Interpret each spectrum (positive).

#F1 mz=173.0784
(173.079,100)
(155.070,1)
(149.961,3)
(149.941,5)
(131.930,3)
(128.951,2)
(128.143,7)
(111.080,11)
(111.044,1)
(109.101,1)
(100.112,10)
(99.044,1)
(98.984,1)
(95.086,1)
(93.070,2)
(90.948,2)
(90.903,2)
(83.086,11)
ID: Best ion formula, uncertain: C6H14NaO4+. Elutes at 1.1 min.

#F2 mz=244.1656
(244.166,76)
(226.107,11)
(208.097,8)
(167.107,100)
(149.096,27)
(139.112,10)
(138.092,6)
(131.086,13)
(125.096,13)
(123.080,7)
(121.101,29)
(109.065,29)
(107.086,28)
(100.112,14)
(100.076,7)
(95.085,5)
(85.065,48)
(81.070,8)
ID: Best ion formula, uncertain: C11H22N3O3+. Estimated probability 0.75. Elutes at 1.5 min.
Peaks:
- 81.070 C6H9+
- 85.065 C5H9O+
- 95.085 C7H11+
- 100.076 C5H10NO+
- 100.112 C6H14N+
- 107.086 C8H11+
- 109.065 C7H9O+
- 121.101 C9H13+
- 123.080 C8H11O+
- 125.096 C8H13O+
- 131.086 C10H11+
- 138.092 C8H12NO+
- 139.112 C9H15O+
- 149.096 C10H13O+ loss of CH9N3O2
- 167.107 C10H15O2+ loss of CH7N3O
- 244.166 precursor

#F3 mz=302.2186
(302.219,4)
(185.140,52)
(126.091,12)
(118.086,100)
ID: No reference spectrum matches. No formula scored well. By mass alone: 126.091 C7H12NO+. Elutes at 2.0 min.

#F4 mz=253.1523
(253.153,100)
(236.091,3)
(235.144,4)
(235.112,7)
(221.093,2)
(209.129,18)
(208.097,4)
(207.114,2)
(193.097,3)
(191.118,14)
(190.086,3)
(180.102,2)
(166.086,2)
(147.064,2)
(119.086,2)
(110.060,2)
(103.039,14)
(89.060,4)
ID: Ion formula C11H22N2NaO3+; adduct and structure open. Another ion of the same compound would help confirm this. Elutes at 2.4 min.

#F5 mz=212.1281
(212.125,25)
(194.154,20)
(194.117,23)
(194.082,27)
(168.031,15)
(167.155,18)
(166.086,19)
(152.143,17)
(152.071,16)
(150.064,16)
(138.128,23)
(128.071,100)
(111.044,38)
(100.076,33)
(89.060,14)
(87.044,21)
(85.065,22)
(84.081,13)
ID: Ion C11H18NO3+, likely [M+H]+ of C11H17NO3; structure open. Estimated probability 0.83. Elutes at 2.7 min.
Peaks:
- 84.081 C5H10N+
- 85.065 C5H9O+
- 87.044 C4H7O2+
- 100.076 C5H10NO+
- 111.044 C6H7O2+
- 128.071 C6H10NO2+ loss of C5H8O
- 138.128 C9H16N+ loss of C2H2O3
- 152.071 C8H10NO2+ loss of C3H8O
- 166.086 C9H12NO2+ loss of C2H6O
- 194.117 C11H16NO2+ loss of H2O

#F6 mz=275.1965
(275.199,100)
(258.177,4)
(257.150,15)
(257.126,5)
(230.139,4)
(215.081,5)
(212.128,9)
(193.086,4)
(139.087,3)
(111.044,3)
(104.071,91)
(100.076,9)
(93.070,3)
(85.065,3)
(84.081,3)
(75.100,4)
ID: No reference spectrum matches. Tentative formulas, best first: C13H27N2O4+ (57% of fragment height). By mass alone: 104.071 C4H10NO2+, 100.076 C5H10NO+. Elutes at 3.2 min.

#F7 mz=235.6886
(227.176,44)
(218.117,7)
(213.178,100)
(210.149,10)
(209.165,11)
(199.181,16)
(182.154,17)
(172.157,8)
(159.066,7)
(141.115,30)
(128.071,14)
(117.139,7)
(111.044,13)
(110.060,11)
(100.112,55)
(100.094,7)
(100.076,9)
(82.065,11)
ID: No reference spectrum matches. No formula scored well. Elutes at 3.5 min.

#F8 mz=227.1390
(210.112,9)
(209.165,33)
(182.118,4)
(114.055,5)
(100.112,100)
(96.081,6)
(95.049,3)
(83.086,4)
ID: Ion C11H19N2O3+, likely [M+H]+ of C11H18N2O3; structure open. Estimated probability 0.83. Elutes at 3.6 min.
Peaks:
- 83.086 C6H11+
- 96.081 C6H10N+
- 100.112 C6H14N+
- 114.055 C5H8NO2+
- 210.112 C11H16NO3+ loss of NH3

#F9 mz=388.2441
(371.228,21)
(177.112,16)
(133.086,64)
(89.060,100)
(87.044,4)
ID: Ion formula C18H34N3O6+; adduct and structure open. A better scan would help confirm this. Estimated probability 0.93. Elutes at 3.6 min.
Peaks:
- 87.044 C4H7O2+
- 89.060 C4H9O2+
- 133.086 C6H13O3+
- 177.112 C8H17O4+

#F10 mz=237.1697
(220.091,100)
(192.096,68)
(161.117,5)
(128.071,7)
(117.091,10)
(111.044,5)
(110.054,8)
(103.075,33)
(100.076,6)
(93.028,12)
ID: Ion C11H25O5+, likely [M+H]+ of C11H24O5; structure open. Some main peaks are unassigned, so the spectrum may be mixed. Elutes at 4.0 min.

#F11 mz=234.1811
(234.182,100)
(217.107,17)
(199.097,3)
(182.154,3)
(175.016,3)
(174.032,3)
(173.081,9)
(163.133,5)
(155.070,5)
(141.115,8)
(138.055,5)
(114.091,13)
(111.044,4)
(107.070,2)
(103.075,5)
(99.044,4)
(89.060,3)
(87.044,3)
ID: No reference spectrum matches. No formula scored well. By mass alone: 163.133 C8H19O3+, 114.091 C6H12NO+, 107.070 C4H11O3+, 103.075 C5H11O2+, 89.060 C4H9O2+, 87.044 C4H7O2+. Commonly read as 89.060 (polyethylene glycol unit), though other structures fit. Elutes at 4.0 min.

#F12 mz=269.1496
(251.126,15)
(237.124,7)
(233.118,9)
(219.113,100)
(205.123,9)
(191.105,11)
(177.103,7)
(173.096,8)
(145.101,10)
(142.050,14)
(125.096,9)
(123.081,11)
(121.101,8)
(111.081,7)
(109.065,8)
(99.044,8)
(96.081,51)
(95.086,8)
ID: Ion C13H21N2O4+, likely [M+H]+ of C13H20N2O4; structure open. Estimated probability 0.83. Elutes at 5.2 min.
Peaks:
- 95.086 C7H11+
- 96.081 C6H10N+
- 99.044 C5H7O2+
- 109.065 C7H9O+
- 111.081 C7H11O+
- 121.101 C9H13+
- 123.081 C8H11O+
- 125.096 C8H13O+
- 142.050 C6H8NO3+
- 145.101 C11H13+
- 173.096 C12H13O+ loss of CH8N2O3
- 177.103 C10H13N2O+ loss of C3H8O3
- 219.113 C12H15N2O2+ loss of CH6O2
- 237.124 C12H17N2O3+ loss of CH4O

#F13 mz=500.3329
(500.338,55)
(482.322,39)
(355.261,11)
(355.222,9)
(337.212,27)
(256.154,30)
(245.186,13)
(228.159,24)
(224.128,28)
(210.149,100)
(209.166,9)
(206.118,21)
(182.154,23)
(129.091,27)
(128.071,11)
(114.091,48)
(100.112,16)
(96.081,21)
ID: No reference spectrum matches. Tentative formulas, best first: C25H46N3O7+ (100% of fragment height). Top candidate: [M+H]+ of C25H45N3O7. If C25H46N3O7+: main product ions: 482.322 C25H44N3O6+, 355.261 C19H35N2O4+, 355.222 C18H31N2O5+, 337.212 C18H29N2O4+, 256.154 C13H22NO4+, 245.186 C12H25N2O3+, 228.159 C12H22NO3+, 224.128 C12H18NO3+, 210.149 C12H20NO2+, 209.166 C12H21N2O+, 206.118 C12H16NO2+, 182.154 C11H20NO+, 129.091 C7H13O2+, 128.071 C6H10NO2+, 114.091 C6H12NO+, 100.112 C6H14N+, 96.081 C6H10N+. Mass differences fit H2O to 482.322. Elutes at 5.9 min.

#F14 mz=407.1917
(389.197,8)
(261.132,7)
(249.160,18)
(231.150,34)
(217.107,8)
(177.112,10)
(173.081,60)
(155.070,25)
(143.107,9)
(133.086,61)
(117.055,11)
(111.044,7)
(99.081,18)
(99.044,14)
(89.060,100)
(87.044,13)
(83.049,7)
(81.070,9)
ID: Ion C18H31O10+, likely [M+H]+ of C18H30O10; structure open. Class: Carboxylic acids and derivatives. Estimated probability 0.83. Elutes at 6.0 min.
Peaks:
- 81.070 C6H9+
- 83.049 C5H7O+
- 87.044 C4H7O2+
- 89.060 C4H9O2+
- 99.044 C5H7O2+
- 99.081 C6H11O+
- 111.044 C6H7O2+
- 117.055 C5H9O3+
- 133.086 C6H13O3+
- 143.107 C8H15O2+
- 155.070 C8H11O3+
- 173.081 C8H13O4+
- 177.112 C8H17O4+
- 217.107 C10H17O5+
Candidates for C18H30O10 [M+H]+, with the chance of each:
- O=C(O)CCCCC(=O)OCCOCCOCCOC(=O)CCCCC(=O)O: 27%
- something else: 73%

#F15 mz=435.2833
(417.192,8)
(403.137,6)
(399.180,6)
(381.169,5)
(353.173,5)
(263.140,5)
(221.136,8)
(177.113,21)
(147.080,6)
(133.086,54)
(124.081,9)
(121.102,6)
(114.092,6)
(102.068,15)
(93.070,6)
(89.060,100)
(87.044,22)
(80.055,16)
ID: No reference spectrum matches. No formula scored well. By mass alone: 133.086 C6H13O3+, 121.102 C9H13+, 114.092 C6H12NO+, 93.070 C7H9+, 89.060 C4H9O2+, 87.044 C4H7O2+. Commonly read as 133.086 (polyethylene glycol unit), 89.060 (polyethylene glycol unit), though other structures fit. Elutes at 6.0 min.

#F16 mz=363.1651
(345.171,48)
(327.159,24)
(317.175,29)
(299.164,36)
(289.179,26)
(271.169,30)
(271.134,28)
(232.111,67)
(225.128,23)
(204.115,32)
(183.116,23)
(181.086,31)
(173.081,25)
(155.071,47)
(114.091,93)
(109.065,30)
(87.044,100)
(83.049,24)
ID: Best ion formula, uncertain: C16H27O9+. Elutes at 6.3 min.

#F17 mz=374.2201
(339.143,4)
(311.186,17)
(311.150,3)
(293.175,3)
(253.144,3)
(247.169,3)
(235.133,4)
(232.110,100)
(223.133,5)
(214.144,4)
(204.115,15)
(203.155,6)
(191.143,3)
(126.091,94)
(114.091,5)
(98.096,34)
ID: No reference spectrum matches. Tentative formulas, best first: C17H33N3O4P+ (82% of fragment height); C18H33ClN3O3+ (82% of fragment height). By mass alone: 126.091 C7H12NO+, 114.091 C6H12NO+, 98.096 C6H12N+. Elutes at 6.5 min.

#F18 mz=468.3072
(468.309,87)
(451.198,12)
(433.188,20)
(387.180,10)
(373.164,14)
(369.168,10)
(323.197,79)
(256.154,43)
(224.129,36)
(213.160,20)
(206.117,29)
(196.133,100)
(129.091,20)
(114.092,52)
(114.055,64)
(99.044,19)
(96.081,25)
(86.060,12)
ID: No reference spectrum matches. Tentative formulas, best first: C24H42N3O6+ (76% of fragment height). By mass alone: 129.091 C7H13O2+, 114.092 C6H12NO+, 114.055 C5H8NO2+, 99.044 C5H7O2+, 96.081 C6H10N+, 86.060 C4H8NO+. Elutes at 6.8 min.

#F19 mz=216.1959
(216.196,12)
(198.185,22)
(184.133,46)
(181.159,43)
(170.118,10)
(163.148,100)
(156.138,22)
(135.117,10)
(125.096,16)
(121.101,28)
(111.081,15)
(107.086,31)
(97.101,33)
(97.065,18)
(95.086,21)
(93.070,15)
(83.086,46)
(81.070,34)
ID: Ion C12H26NO2+, likely [M+H]+ of C12H25NO2; structure open. Estimated probability 0.88. Elutes at 6.9 min.
Peaks:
- 81.070 C6H9+
- 83.086 C6H11+
- 93.070 C7H9+
- 95.086 C7H11+
- 97.065 C6H9O+
- 97.101 C7H13+
- 107.086 C8H11+
- 111.081 C7H11O+
- 121.101 C9H13+ loss of C3H13NO2
- 135.117 C10H15+ loss of C2H11NO2
- 156.138 C9H18NO+ loss of C3H8O
- 163.148 C12H19+ loss of 2 H2O + NH3
- 181.159 C12H21O+ loss of H2O + NH3
- 198.185 C12H24NO+ loss of H2O
- 216.196 precursor
Candidates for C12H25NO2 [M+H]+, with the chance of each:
- 12-hydroxydodecanamide, NC(=O)CCCCCCCCCCCO: 16%
- 12-Aminododecanoic acid, NCCCCCCCCCCCC(=O)O: 4%
- something else: 80%

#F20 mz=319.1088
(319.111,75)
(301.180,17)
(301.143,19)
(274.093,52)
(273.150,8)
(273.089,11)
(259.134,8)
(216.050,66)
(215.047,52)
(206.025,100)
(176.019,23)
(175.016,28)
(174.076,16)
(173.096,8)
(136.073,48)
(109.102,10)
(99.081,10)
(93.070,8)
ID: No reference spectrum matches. No formula scored well. By mass alone: 109.102 C8H13+, 99.081 C6H11O+, 93.070 C7H9+. Elutes at 7.2 min.

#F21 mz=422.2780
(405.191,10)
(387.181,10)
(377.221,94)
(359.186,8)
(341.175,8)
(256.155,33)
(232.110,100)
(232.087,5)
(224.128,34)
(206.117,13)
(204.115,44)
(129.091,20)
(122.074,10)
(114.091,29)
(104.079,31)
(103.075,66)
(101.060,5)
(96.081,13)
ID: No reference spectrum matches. No formula scored well. Mass differences fit C2H7N to 377.221. By mass alone: 129.091 C7H13O2+, 114.091 C6H12NO+, 103.075 C5H11O2+, 101.060 C5H9O2+, 96.081 C6H10N+. Elutes at 7.3 min.

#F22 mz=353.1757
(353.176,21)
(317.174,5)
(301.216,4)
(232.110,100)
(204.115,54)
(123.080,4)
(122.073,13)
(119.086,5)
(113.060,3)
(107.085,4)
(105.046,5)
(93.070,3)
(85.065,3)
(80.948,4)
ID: Ion C16H31Cl2N2O2+, likely [M+H]+ of C16H30Cl2N2O2; structure open. Estimated probability 0.84. Elutes at 8.1 min.
Peaks:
- 105.046 C5H10Cl+
- 119.086 C9H11+
- 122.073 C5H13ClN+
- 204.115 C10H19ClNO+
- 232.110 C11H19ClNO2+
- 353.176 precursor
Candidates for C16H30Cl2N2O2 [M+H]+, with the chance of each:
- O=C(CCCCC(=O)NCCCCCCl)NCCCCCCl (in silico): 14%
- something else: 86%

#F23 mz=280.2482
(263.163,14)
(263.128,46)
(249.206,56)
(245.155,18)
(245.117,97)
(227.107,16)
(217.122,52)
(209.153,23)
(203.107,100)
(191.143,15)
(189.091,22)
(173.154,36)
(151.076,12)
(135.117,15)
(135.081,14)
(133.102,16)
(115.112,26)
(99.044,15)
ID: Best ion formula, uncertain: C14H34NO4+. The call may need more than this one scan. Some main peaks are unassigned, so the spectrum may be mixed. Elutes at 8.3 min.

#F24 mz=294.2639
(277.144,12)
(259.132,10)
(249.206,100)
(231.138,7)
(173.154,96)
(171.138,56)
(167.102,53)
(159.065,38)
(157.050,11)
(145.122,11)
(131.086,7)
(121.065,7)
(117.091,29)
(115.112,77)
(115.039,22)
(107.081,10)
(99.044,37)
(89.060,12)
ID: Ion C15H36NO4+, likely [M+NH4]+ of C15H32O4; structure open. Elutes at 8.3 min.

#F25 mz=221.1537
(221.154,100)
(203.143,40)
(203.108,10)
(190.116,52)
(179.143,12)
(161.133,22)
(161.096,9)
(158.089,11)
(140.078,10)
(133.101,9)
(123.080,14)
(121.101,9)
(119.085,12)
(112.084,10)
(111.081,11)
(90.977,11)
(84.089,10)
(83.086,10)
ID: Ion formula C14H21O2+; adduct and structure open. Estimated probability 1.00. Elutes at 8.3 min.
Peaks:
- 83.086 C6H11+
- 111.081 C7H11O+
- 119.085 C9H11+
- 121.101 C9H13+
- 123.080 C8H11O+ loss of C6H10O
- 133.101 C10H13+ loss of C4H8O2
- 161.096 C11H13O+ loss of C3H8O
- 161.133 C12H17+ loss of C2H4O2
- 179.143 C12H19O+ loss of C2H2O
- 203.143 C14H19O+ loss of H2O
- 221.154 precursor

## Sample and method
Source given for the study: environmental samples
MS platform: Q Exactive
Setting: coral reef
Material: reef water dissolved organic matter
Study: Moorea2021 Diel PearlJam Recharge
